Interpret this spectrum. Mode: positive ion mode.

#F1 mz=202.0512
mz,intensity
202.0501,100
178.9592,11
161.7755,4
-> Ion formula probably C11H8NO3+. Possibly formed in the source. Elutes at 1.4 min.

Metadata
Sample origin: Staphylococcus aureus
MS platform: maXis
Study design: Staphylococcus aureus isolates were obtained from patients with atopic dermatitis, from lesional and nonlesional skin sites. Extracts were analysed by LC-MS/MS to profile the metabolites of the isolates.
Sample metadata: material: bacterial isolate extract; extract: ethyl acetate/methanol 50/50, SPE Oasis HLB; clinical group: atopic dermatitis
Study: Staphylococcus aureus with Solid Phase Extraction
